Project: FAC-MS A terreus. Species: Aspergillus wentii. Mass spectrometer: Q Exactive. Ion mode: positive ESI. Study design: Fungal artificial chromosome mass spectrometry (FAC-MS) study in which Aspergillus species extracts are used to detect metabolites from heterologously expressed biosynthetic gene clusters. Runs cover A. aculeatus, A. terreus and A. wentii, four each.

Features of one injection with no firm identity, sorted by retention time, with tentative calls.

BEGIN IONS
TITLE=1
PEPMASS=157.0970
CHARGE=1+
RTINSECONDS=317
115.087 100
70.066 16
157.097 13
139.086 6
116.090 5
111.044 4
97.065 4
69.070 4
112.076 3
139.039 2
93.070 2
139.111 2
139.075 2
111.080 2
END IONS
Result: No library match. Formula: undetermined. Low-mass fragments fit 139.086 C7H11N2O+, 115.087 C5H11N2O+.

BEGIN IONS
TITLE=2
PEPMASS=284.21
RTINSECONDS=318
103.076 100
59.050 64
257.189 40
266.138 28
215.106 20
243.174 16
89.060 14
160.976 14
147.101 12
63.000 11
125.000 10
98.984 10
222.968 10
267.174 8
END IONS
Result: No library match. Formula: undetermined.

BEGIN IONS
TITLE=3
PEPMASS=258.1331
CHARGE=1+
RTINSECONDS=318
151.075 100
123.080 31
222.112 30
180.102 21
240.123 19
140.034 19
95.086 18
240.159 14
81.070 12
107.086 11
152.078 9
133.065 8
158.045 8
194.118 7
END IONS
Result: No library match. Formula: undetermined. Low-mass fragments fit 158.045 C6H8NO4+, 151.075 C9H11O2+, 140.034 C6H6NO3+, 123.080 C8H11O+, 107.086 C8H11+.

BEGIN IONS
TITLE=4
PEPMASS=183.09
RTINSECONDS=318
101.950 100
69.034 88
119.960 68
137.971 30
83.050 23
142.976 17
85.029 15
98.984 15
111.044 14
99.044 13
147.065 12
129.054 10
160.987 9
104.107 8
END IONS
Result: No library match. Formula: undetermined. Low-mass fragments fit 129.054 C6H9O3+, 111.044 C6H7O2+, 104.107 C5H14NO+.

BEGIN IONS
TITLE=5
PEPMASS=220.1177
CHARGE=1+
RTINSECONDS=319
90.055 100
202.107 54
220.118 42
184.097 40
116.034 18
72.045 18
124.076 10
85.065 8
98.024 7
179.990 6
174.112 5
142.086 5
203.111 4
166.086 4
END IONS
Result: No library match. Formula: undetermined. Low-mass fragments fit 174.112 C8H16NO3+, 116.034 C4H6NO3+.

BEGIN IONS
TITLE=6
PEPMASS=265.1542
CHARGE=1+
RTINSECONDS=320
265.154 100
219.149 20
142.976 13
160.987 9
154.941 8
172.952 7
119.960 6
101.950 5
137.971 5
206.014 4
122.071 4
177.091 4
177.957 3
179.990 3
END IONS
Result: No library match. Formula: undetermined.

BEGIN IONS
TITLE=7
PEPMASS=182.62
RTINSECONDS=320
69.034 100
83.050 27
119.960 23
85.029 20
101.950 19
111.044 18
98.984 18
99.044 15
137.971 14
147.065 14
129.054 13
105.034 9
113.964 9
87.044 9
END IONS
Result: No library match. Formula: undetermined.

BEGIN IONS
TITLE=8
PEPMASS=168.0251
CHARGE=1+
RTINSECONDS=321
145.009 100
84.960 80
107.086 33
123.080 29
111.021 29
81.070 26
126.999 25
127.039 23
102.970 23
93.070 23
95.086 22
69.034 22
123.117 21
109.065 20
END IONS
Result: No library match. Formula: undetermined.
